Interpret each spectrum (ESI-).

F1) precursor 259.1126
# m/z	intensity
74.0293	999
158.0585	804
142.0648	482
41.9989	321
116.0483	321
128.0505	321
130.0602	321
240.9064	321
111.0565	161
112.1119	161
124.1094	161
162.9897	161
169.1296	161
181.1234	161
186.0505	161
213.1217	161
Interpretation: Small ions: 112.1119 C7H14N-, 111.0565 C5H7N2O-. Observed at 165 s.

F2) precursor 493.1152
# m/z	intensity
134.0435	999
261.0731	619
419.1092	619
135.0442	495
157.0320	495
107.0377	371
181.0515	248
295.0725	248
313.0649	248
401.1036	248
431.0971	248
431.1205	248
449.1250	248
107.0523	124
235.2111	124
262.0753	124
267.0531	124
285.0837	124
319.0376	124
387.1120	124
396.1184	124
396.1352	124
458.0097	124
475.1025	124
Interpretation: Precursor loses H2O to 475.1025, CO2 to 449.1250. Observed at 165 s.

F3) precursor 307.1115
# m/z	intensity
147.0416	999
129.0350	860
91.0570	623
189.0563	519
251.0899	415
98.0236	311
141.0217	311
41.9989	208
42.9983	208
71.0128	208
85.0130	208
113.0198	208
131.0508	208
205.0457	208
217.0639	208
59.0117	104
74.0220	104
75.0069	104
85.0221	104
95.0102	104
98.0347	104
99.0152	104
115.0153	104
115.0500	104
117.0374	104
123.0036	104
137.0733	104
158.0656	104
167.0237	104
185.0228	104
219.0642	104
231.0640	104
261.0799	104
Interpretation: Ion formula C15H19N2O3S-; adduct and structure open. This scan alone may not settle the call. Observed at 168 s.

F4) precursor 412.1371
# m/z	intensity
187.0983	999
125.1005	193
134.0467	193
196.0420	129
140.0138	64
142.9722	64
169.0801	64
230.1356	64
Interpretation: Not annotated. Observed at 170 s.

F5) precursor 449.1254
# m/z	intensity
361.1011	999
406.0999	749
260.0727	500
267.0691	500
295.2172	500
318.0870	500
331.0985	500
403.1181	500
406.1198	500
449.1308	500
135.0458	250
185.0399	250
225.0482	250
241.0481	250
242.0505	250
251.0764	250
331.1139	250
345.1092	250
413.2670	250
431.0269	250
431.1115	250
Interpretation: Ranked ion formulas (unconfirmed): C23H18FN4O5- (score 0.21, explains 82%); C14H29N2O10S2- (score 0.18, explains 82%). Precursor loses HNCO to 406.1198, CH2O2 to 403.1181. Observed at 163 s.

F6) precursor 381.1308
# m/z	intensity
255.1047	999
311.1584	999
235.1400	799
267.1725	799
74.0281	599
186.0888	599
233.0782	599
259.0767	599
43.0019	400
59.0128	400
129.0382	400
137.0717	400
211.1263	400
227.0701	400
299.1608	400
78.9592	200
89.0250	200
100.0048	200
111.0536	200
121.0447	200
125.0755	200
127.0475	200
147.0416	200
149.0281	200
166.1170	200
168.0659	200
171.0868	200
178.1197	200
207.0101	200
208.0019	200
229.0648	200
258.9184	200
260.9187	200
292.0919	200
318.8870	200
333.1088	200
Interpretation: Small ions: 100.0048 C3H2NO3-, 89.0250 C3H5O3-, 59.0128 C2H3O2-. Observed at 167 s.

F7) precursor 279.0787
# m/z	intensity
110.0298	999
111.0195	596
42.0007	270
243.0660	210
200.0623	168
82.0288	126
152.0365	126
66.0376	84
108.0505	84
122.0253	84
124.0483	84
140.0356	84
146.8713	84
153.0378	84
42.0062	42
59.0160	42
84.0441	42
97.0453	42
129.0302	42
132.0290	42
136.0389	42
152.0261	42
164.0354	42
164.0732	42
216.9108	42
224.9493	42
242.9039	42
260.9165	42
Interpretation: Small ions: 140.0356 C6H6NO3-, 111.0195 C4H3N2O2-. The spectrum may be mixed. Observed at 167 s.

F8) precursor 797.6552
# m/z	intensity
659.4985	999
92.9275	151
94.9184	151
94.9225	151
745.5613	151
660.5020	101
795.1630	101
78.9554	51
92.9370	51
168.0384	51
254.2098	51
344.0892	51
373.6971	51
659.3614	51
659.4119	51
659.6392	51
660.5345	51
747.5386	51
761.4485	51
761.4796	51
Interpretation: Tentative composition C46H90N2O6P-. Observed at 170 s.

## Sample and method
Source: Homo sapiens
MS platform: ABI Sciex 6600 TripleTOF
Preparation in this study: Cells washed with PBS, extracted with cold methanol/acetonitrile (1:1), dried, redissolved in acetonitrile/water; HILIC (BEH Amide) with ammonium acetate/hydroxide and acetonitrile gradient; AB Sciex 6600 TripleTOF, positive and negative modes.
Study design: Untargeted metabolomics of wild-type and circLARP2-deficient (CRISPR knockout) PLC hepatocellular carcinoma cells. The study asks how loss of this circular RNA changes cellular metabolism and lipid content.
Run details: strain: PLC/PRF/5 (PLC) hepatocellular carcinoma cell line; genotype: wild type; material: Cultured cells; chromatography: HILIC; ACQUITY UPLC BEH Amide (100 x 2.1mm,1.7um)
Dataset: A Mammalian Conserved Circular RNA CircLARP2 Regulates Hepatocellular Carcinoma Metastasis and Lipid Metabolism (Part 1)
